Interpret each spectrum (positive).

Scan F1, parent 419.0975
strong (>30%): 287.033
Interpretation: Composition C20H19O10+; not identified further. This scan alone may not settle the call. RT 41.9 min. Energy setting: 35.

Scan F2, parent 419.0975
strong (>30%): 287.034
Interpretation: Composition C20H19O10+; not identified further. This scan alone may not settle the call. RT 41.9 min. Energy setting: 35.

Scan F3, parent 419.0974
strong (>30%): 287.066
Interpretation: Composition C20H19O10+; not identified further. This scan alone may not settle the call. Much of the strong signal is not assigned to this ion. RT 41.9 min. Energy setting: 35.

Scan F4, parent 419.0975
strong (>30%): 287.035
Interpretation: Composition C20H19O10+; not identified further. This scan alone may not settle the call. RT 42.0 min. Energy setting: 35.

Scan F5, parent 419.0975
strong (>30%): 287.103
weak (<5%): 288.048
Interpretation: Composition C20H19O10+; not identified further. This scan alone may not settle the call. Much of the strong signal is not assigned to this ion. RT 42.0 min. Energy setting: 35.

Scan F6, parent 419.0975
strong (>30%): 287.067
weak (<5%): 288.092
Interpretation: Composition C20H19O10+; not identified further. This scan alone may not settle the call. Much of the strong signal is not assigned to this ion. RT 42.0 min. Energy setting: 35.

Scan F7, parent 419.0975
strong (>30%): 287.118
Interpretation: Composition C20H19O10+; not identified further. This scan alone may not settle the call. Much of the strong signal is not assigned to this ion. RT 42.0 min. Energy setting: 35.

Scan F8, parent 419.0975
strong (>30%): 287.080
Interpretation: Composition C20H19O10+; not identified further. This scan alone may not settle the call. Much of the strong signal is not assigned to this ion. RT 42.0 min. Energy setting: 35.

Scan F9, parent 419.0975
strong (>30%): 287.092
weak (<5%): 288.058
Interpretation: Composition C20H19O10+; not identified further. This scan alone may not settle the call. RT 42.1 min. Energy setting: 35.
Fragment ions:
- 287.092: C16H15O5+ (loss of C4H4O5)

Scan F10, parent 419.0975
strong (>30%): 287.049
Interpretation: Composition C20H19O10+; not identified further. This scan alone may not settle the call. Much of the strong signal is not assigned to this ion. RT 42.1 min. Energy setting: 35.

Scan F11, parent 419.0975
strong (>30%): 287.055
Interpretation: Composition C20H19O10+; not identified further. Likely class: Flavonoids. RT 42.1 min. Energy setting: 35.
Fragment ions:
- 287.055: C15H11O6+ (loss of C5H8O4)

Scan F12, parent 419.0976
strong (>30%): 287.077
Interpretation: Composition C20H19O10+; not identified further. This scan alone may not settle the call. RT 42.1 min. Energy setting: 35.
Fragment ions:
- 287.077: C12H15O8+ (loss of C8H4O2)

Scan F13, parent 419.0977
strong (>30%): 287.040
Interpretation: Composition C20H19O10+; not identified further. This scan alone may not settle the call. RT 42.1 min. Energy setting: 35.
Fragment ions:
- 287.040: C11H11O9+ (loss of C9H8O)

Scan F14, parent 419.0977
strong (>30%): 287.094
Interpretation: Composition C20H19O10+; not identified further. This scan alone may not settle the call. RT 42.1 min. Energy setting: 35.
Fragment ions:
- 287.094: C16H15O5+ (loss of C4H4O5)

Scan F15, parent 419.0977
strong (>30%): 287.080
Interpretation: Composition C20H19O10+; not identified further. This scan alone may not settle the call. Much of the strong signal is not assigned to this ion. RT 42.2 min. Energy setting: 35.

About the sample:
Listed for the study as a whole: Lotus japonicus, blank sample
Acquired on: LTQ-FT (Thermo Fisher Scientific)
Run details: ecotype: MG-20; organism: Lotus japonicus; tissue: flower
Title: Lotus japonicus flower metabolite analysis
